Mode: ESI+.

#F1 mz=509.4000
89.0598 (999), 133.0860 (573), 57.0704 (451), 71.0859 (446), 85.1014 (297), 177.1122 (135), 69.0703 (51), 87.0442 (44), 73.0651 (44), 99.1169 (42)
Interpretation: Low-mass fragments fit 89.0598 C4H9O2+, 85.1014 C6H13+, 71.0859 C5H11+, 69.0703 C5H9+, 57.0704 C4H9+. Possible markers: 89.0598 (polyethylene glycol unit). tR 278 s.

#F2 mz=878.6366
89.0598 (999, C4H9O2+), 133.0859 (528, C6H13O3+), 57.0704 (309, C4H9+), 71.0859 (304, C5H11+), 85.1013 (213, C6H13+), 87.0442 (183, C4H7O2+), 177.1122 (147, C8H17O4+), 117.0910 (108, C6H13O2+), 73.0651 (98, C4H9O+), 447.3467 (50, C28H47O4+)
Interpretation: [M+NH4]+ of C43H88O16; a weak lead is CCCCCCCCCCCCCOCCOCCOCCOCCOCCOCCOCCOCCOCCOCCOCCOCCOCCOCCOCCO or something close to it. Class: Organooxygen compounds. tR 279 s.
Possible structures for C43H88O16 [M+NH4]+ (probability): CCCCCCCCCCCCCOCCOCCOCCOCCOCCOCCOCCOCCOCCOCCOCCOCCOCCOCCOCCO, p=0.28 | CC(C)CCCCCCCCCCOCCOCCOCCOCCOCCOCCOCCOCCOCCOCCOCCOCCOCCOCCOCCO, p=0.07 | something else, p=0.65

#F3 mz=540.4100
103.0390 (999, C4H7O3+), 89.0598 (673, C4H9O2+), 71.0859 (564, C5H11+), 57.0704 (549, C4H9+), 133.0860 (458, C6H13O3+), 85.1013 (366, C6H13+), 87.0442 (245, C4H7O2+), 103.0754 (190, C5H11O2+), 177.1122 (122, C8H17O4+), 59.0496 (117, C3H7O+)
Interpretation: [M+NH4]+ of C27H54O9; a weak lead is CCCCCCCCCCCCCOCCOCCOCCOCCOCCOCCOCC(=O)O or something close to it. Class: Carboxylic acids and derivatives. tR 279 s.
Possible structures for C27H54O9 [M+NH4]+ (probability): CCCCCCCCCCCCCOCCOCCOCCOCCOCCOCCOCC(=O)O, p=0.68 | something else, p=0.32

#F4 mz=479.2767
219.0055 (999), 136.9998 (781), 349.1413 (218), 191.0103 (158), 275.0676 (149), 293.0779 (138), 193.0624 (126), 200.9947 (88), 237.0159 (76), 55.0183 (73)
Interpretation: Tentative formulas, best first: C23H44O8P+, score 0.48. Low-mass fragments fit 55.0183 C3H3O+. tR 279 s.

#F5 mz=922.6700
89.0598 (999, C4H9O2+), 133.0860 (489, C6H13O3+), 71.0859 (290, C5H11+), 57.0704 (288, C4H9+), 85.1013 (198, C6H13+), 87.0442 (182, C4H7O2+), 177.1122 (133, C8H17O4+), 117.0910 (105, C6H13O2+), 73.0651 (102, C4H9O+), 131.0704 (46, C6H11O3+)
Interpretation: [M+NH4]+ of C45H92O17; a weak lead is CCCCCCCCCCCCCOCCOCCOCCOCCOCCOCCOCCOCCOCCOCCOCCOCCOCCOCCOCCOCCO or something close to it. tR 280 s.
Possible structures for C45H92O17 [M+NH4]+ (probability): CCCCCCCCCCCCCOCCOCCOCCOCCOCCOCCOCCOCCOCCOCCOCCOCCOCCOCCOCCOCCO, p=0.33 | CC(C)CCCCCCCCCCOCCOCCOCCOCCOCCOCCOCCOCCOCCOCCOCCOCCOCCOCCOCCOCCO, p=0.09 | something else, p=0.58

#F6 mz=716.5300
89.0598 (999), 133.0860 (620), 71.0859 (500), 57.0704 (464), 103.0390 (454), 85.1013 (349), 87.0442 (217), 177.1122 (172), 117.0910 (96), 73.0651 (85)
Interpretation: Tentative formulas, best first: C39H74NO10+, score 0.35. Low-mass fragments fit 103.0390 C4H7O3+, 89.0598 C4H9O2+, 87.0442 C4H7O2+, 85.1013 C6H13+, 71.0859 C5H11+, 57.0704 C4H9+. Possible markers: 89.0598 (polyethylene glycol unit). tR 280 s.

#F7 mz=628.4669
89.0598 (999, C4H9O2+), 103.0390 (941, C4H7O3+), 325.1983 (937), 71.0859 (620, C5H11+), 57.0704 (589, C4H9+), 133.0859 (578, C6H13O3+), 85.1013 (441, C6H13+), 87.0442 (250, C4H7O2+), 326.2018 (228), 177.1122 (166, C8H17O4+)
Interpretation: C31H66NO11+; most likely C31H62O11 as [M+NH4]+. No structure assigned. Class: Carboxylic acids and derivatives. A better scan would help confirm this. tR 280 s.
Possible structures for C31H62O11 [M+NH4]+ (probability): CCCCCCCCCCCCCOCCOCCOCCOCCOCCOCCOCCOCCOCC(=O)O, p=0.46 | something else, p=0.54

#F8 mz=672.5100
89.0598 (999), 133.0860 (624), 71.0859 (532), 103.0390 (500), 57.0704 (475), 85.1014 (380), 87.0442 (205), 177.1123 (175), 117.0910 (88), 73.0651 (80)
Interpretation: Low-mass fragments fit 103.0390 C4H7O3+, 89.0598 C4H9O2+, 87.0442 C4H7O2+, 85.1014 C6H13+, 71.0859 C5H11+, 57.0704 C4H9+. Possible markers: 89.0598 (polyethylene glycol unit). tR 281 s.

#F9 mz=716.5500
89.0598 (999, C4H9O2+), 133.0860 (599, C6H13O3+), 71.0859 (486, C5H11+), 57.0704 (460, C4H9+), 85.1013 (329, C6H13+), 103.0390 (250, C4H7O3+), 177.1122 (186, C8H17O4+), 87.0442 (179, C4H7O2+), 117.0909 (94, C6H13O2+), 73.0651 (81, C4H9O+)
Interpretation: [M+NH4]+ of C36H74O12; a weak lead is CCCCCCCCCCCCCCOCCOCCOCCOCCOCCOCCOCCOCCOCCOCCOCCO or something close to it. Class: Organooxygen compounds. tR 281 s.
Possible structures for C36H74O12 [M+NH4]+ (probability): CCCCCCCCCCCCCCOCCOCCOCCOCCOCCOCCOCCOCCOCCOCCOCCO, p=0.55 | something else, p=0.45

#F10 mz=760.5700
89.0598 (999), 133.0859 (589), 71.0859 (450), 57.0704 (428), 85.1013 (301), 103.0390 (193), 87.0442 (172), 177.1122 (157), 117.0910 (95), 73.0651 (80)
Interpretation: Low-mass fragments fit 103.0390 C4H7O3+, 89.0598 C4H9O2+, 87.0442 C4H7O2+, 85.1013 C6H13+, 71.0859 C5H11+, 57.0704 C4H9+. Possible markers: 89.0598 (polyethylene glycol unit). tR 281 s.

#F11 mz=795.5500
795.5447 (999, C39H80NaO14+ precursor), 73.0287 (299, C3H5O2+), 89.0598 (215, C4H9O2+), 71.0859 (111, C5H11+), 133.0860 (101, C6H13O3+), 57.0704 (73, C4H9+), 85.1013 (51, C6H13+), 87.0443 (50, C4H7O2+), 90.0630 (36), 242.2846 (21)
Interpretation: C39H80NaO14+; most likely C39H80O14 as [M+Na]+. No structure assigned. This ion alone may not settle the call. tR 281 s.

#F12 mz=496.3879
103.0390 (999, C4H7O3+), 89.0598 (615, C4H9O2+), 71.0859 (519, C5H11+), 57.0704 (478, C4H9+), 85.1013 (356, C6H13+), 133.0859 (328, C6H13O3+), 87.0442 (222, C4H7O2+), 103.0754 (210, C5H11O2+), 59.0496 (176, C3H7O+), 74.0967 (167)
Interpretation: C25H54NO8+; most likely C25H50O8 as [M+NH4]+. No structure assigned. Class: Carboxylic acids and derivatives. A better scan would help confirm this. tR 282 s.
Possible structures for C25H50O8 [M+NH4]+ (probability): CCCCCCCCCCCCCOCCOCCOCCOCCOCCOCC(=O)O, p=0.47 | something else, p=0.53

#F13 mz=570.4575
89.0598 (999, C4H9O2+), 133.0859 (582, C6H13O3+), 71.0859 (363, C5H11+), 57.0704 (347, C4H9+), 85.1013 (250, C6H13+), 177.1121 (171, C8H17O4+), 87.0442 (54, C4H7O2+), 117.0910 (53, C6H13O2+), 371.2277 (50, C16H35O9+), 73.0651 (50, C4H9O+)
Interpretation: [M+NH4]+ of C29H60O9; a weak lead is CCCCCCCCCCCCCOCCOCCOCCOCCOCCOCCOCCOCCO or something close to it. Class: Organooxygen compounds. tR 282 s.
Possible structures for C29H60O9 [M+NH4]+ (probability): CCCCCCCCCCCCCOCCOCCOCCOCCOCCOCCOCCOCCO, p=0.41 | CC(C)CCCCCCCCCCOCCOCCOCCOCCOCCOCCOCCOCCO, p=0.10 | something else, p=0.49

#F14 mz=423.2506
180.9896 (999, C4H6O6P+), 162.9791 (195, C4H4O5P+), 152.9948 (180, C3H6O5P+), 237.0523 (123, C8H14O6P+), 181.9930 (43), 199.0002 (39), 311.1248 (36), 134.9840 (32), 293.1143 (31)
Interpretation: [M+H]+ of C20H39O7P; best candidate, uncertain: dibutyl 2-dibutoxyphosphorylbutanedioate, CCCCOC(=O)CC(C(=O)OCCCC)P(=O)(OCCCC)OCCCC. Class: Organic phosphonic acids and derivatives. tR 282 s.
Possible structures for C20H39O7P [M+H]+ (probability): dibutyl 2-dibutoxyphosphorylbutanedioate, CCCCOC(=O)CC(C(=O)OCCCC)P(=O)(OCCCC)OCCCC, p=0.63 | something else, p=0.37

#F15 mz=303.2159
89.0234 (999, C3H5O3+), 145.0860 (245, C7H13O3+), 71.0131 (159, C3H3O2+), 57.0704 (97, C4H9+), 90.0267 (32)
Interpretation: [M+H]+ of C16H30O5; best candidate, uncertain: dibutyl 2-butoxybutanedioate, CCCCOC(=O)CC(OCCCC)C(=O)OCCCC. tR 282 s.
Possible structures for C16H30O5 [M+H]+ (probability): dibutyl 2-butoxybutanedioate, CCCCOC(=O)CC(OCCCC)C(=O)OCCCC, p=0.60 | bis(2-methylpropyl) 2-(2-methylpropoxy)butanedioate, CC(C)COC(=O)CC(OCC(C)C)C(=O)OCC(C)C, p=0.09 | something else, p=0.31

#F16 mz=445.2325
445.2328 (999, C20H39NaO7P+ precursor), 315.0962 (192, C12H21NaO6P+), 179.0679 (185, C8H12NaO3+), 389.1701 (179, C16H31NaO7P+ (loss of C4H8)), 259.0340 (165, C8H13NaO6P+), 343.1647 (70, C15H29NaO5P+), 333.1071 (66, C12H23NaO7P+), 287.1014 (54, C11H21NaO5P+), 371.1595 (53, C16H29NaO6P+ (loss of C4H10O)), 177.0288 (52, C4H11NaO4P+)
Interpretation: [M+Na]+ of C20H39O7P; best candidate, uncertain: dibutyl 2-dibutoxyphosphorylbutanedioate, CCCCOC(=O)CC(C(=O)OCCCC)P(=O)(OCCCC)OCCCC. Class: Organic phosphonic acids and derivatives. tR 282 s.
Possible structures for C20H39O7P [M+Na]+ (probability): dibutyl 2-dibutoxyphosphorylbutanedioate, CCCCOC(=O)CC(C(=O)OCCCC)P(=O)(OCCCC)OCCCC, p=0.54 | CC(C)COC(=O)CC(C(=O)OCC(C)C)P(=O)(OCC(C)C)OCC(C)C (in silico), p=0.06 | something else, p=0.40

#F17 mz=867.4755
445.2328 (999), 446.2360 (181), 315.0961 (111, C12H21NaO6P+), 389.1700 (106), 179.0679 (92, C8H12NaO3+), 259.0340 (87, C8H13NaO6P+), 343.1649 (39), 333.1070 (37), 371.1602 (31)
Interpretation: Tentative composition C40H78NaO14P2+. tR 282 s.

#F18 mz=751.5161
751.5182 (999, C37H76NaO13+ precursor), 73.0287 (173, C3H5O2+), 89.0598 (114, C4H9O2+), 57.0704 (57, C4H9+), 71.0859 (54, C5H11+), 133.0861 (54, C6H13O3+), 85.1012 (37, C6H13+), 87.0443 (28, C4H7O2+), 90.0631 (24), 81.0701 (20, C6H9+)
Interpretation: C37H76NaO13+; most likely C37H76O13 as [M+Na]+. No structure assigned. This ion alone may not settle the call. tR 283 s.

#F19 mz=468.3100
180.9897 (999, C4H6O6P+), 89.0598 (257, C4H9O2+), 237.0524 (179, C8H14O6P+), 133.0860 (130, C6H13O3+), 57.0704 (124, C4H9+), 162.9792 (124, C4H4O5P+), 71.0859 (105, C5H11+), 293.1144 (100), 152.9948 (98, C3H6O5P+), 367.1884 (65, C16H32O7P+)
Interpretation: C22H47NO7P+; most likely C22H43O7P as [M+NH4]+. No structure assigned. tR 283 s.

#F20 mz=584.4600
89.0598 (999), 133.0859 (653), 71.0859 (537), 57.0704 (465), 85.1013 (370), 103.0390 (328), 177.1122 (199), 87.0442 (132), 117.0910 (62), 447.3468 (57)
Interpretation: Low-mass fragments fit 103.0390 C4H7O3+, 89.0598 C4H9O2+, 87.0442 C4H7O2+, 85.1013 C6H13+, 71.0859 C5H11+, 57.0704 C4H9+. Possible markers: 89.0598 (polyethylene glycol unit). tR 284 s.

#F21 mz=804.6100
89.0598 (999, C4H9O2+), 133.0859 (576, C6H13O3+), 71.0859 (426, C5H11+), 57.0704 (388, C4H9+), 85.1013 (274, C6H13+), 87.0441 (176, C4H7O2+), 177.1122 (163, C8H17O4+), 117.0910 (104, C6H13O2+), 73.0651 (85, C4H9O+), 103.0390 (68, C4H7O3+)
Interpretation: [M+NH4]+ of C40H82O14; a weak lead is CCCCCCCCCCCCCCOCCOCCOCCOCCOCCOCCOCCOCCOCCOCCOCCOCCOCCO or something close to it. Class: Organooxygen compounds. tR 284 s.
Possible structures for C40H82O14 [M+NH4]+ (probability): CCCCCCCCCCCCCCOCCOCCOCCOCCOCCOCCOCCOCCOCCOCCOCCOCCOCCO, p=0.52 | something else, p=0.48

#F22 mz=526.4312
89.0598 (999), 133.0860 (621), 71.0859 (343, C5H11+), 57.0704 (316, C4H9+), 85.1013 (229, C6H13+), 177.1122 (162), 327.2010 (124, C14H31O8+), 509.4044 (65, C27H57O8+ (loss of NH3)), 73.0651 (45, C4H9O+), 99.1169 (42, C7H15+)
Interpretation: [M+NH4]+ of C27H56O8; a weak lead is CCCCCCCCCCCCCOCCOCCOCCOCCOCCOCCOCCO or something close to it. Class: Organooxygen compounds. tR 285 s.
Possible structures for C27H56O8 [M+NH4]+ (probability): CCCCCCCCCCCCCOCCOCCOCCOCCOCCOCCOCCO, p=0.69 | CC(C)CCCCCCCCCCOCCOCCOCCOCCOCCOCCOCCO, p=0.04 | something else, p=0.27

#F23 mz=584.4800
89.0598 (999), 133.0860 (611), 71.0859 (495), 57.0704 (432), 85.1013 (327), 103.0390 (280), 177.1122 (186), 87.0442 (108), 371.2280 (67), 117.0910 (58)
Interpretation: Low-mass fragments fit 103.0390 C4H7O3+, 89.0598 C4H9O2+, 87.0442 C4H7O2+, 85.1013 C6H13+, 71.0859 C5H11+, 57.0704 C4H9+. Possible markers: 89.0598 (polyethylene glycol unit). tR 286 s.

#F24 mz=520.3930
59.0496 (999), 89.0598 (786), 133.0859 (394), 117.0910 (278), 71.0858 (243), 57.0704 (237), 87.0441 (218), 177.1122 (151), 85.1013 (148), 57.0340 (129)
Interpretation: Low-mass fragments fit 89.0598 C4H9O2+, 87.0441 C4H7O2+, 85.1013 C6H13+, 71.0858 C5H11+, 59.0496 C3H7O+, 57.0704 C4H9+, 57.0340 C3H5O+. Possible markers: 89.0598 (polyethylene glycol unit). tR 286 s.

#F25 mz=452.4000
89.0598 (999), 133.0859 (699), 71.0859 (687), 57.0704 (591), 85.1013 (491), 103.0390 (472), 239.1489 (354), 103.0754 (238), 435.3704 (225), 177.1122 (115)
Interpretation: Low-mass fragments fit 103.0390 C4H7O3+, 89.0598 C4H9O2+, 85.1013 C6H13+, 71.0859 C5H11+, 57.0704 C4H9+. Possible markers: 89.0598 (polyethylene glycol unit). tR 287 s.

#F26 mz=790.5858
89.0598 (999, C4H9O2+), 133.0860 (519, C6H13O3+), 71.0859 (275, C5H11+), 57.0704 (273, C4H9+), 87.0442 (164, C4H7O2+), 85.1013 (160, C6H13+), 177.1123 (155, C8H17O4+), 184.0735 (138, C9H12O4+•), 73.0651 (94, C4H9O+), 117.0911 (73, C6H13O2+)
Interpretation: C39H84NO14+; most likely C39H80O14 as [M+NH4]+. No structure assigned. Class: Organooxygen compounds. tR 288 s.
Possible structures for C39H80O14 [M+NH4]+ (probability): CCCCCCCCCCCCCOCCOCCOCCOCCOCCOCCOCCOCCOCCOCCOCCOCCOCCO, p=0.26 | CC(C)CCCCCCCCCCOCCOCCOCCOCCOCCOCCOCCOCCOCCOCCOCCOCCOCCO, p=0.05 | something else, p=0.69

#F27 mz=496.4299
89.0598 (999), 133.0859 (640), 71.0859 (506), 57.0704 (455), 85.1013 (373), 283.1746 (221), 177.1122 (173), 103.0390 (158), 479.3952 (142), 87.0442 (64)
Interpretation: Low-mass fragments fit 103.0390 C4H7O3+, 89.0598 C4H9O2+, 87.0442 C4H7O2+, 85.1013 C6H13+, 71.0859 C5H11+, 57.0704 C4H9+. Possible markers: 89.0598 (polyethylene glycol unit). tR 288 s.

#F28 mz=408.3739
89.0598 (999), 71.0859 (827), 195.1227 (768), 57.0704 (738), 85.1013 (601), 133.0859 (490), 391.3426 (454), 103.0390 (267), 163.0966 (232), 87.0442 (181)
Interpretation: Low-mass fragments fit 103.0390 C4H7O3+, 89.0598 C4H9O2+, 87.0442 C4H7O2+, 85.1013 C6H13+, 71.0859 C5H11+, 57.0704 C4H9+. Possible markers: 89.0598 (polyethylene glycol unit). tR 289 s.

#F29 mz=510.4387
89.0598 (999), 133.0859 (571), 71.0859 (297, C5H11+), 57.0704 (290, C4H9+), 85.1013 (200, C6H13+), 177.1122 (169), 283.1746 (134, C12H27O7+), 465.3786 (106, C25H53O7+ (loss of C2H7N)), 510.4374 (85, C27H60NO7+ precursor), 99.0441 (77, C5H7O2+)
Interpretation: [M+NH4]+ of C27H56O7; a weak lead is CCCCCCCCCCCCCCCOCCOCCOCCOCCOCCOCCO or something close to it. Class: Organooxygen compounds. tR 289 s.
Possible structures for C27H56O7 [M+NH4]+ (probability): CCCCCCCCCCCCCCCOCCOCCOCCOCCOCCOCCO, p=0.62 | something else, p=0.38

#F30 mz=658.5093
89.0598 (999, C4H9O2+), 133.0859 (495, C6H13O3+), 71.0859 (256, C5H11+), 57.0704 (246, C4H9+), 85.1013 (161, C6H13+), 177.1122 (142, C8H17O4+), 87.0442 (85, C4H7O2+), 73.0651 (76, C4H9O+), 117.0910 (63, C6H13O2+), 90.0630 (37)
Interpretation: [M+NH4]+ of C33H68O11; a weak lead is C13-Alcohol-10-ethoxylate, CCCCCCCCCCCCCOCCOCCOCCOCCOCCOCCOCCOCCOCCOCCO or something close to it. Class: Organooxygen compounds. tR 289 s.
Possible structures for C33H68O11 [M+NH4]+ (probability): C13-Alcohol-10-ethoxylate, CCCCCCCCCCCCCOCCOCCOCCOCCOCCOCCOCCOCCOCCOCCO, p=0.38 | CC(C)CCCCCCCCCCOCCOCCOCCOCCOCCOCCOCCOCCOCCOCCO, p=0.04 | something else, p=0.58

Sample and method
Source: Homo sapiens
MS platform: Q Exactive
Sample: time: day 1; material: feces; extract: ethanol-water (9:1); method: C18 reverse phase, positive ESI, Q Exactive
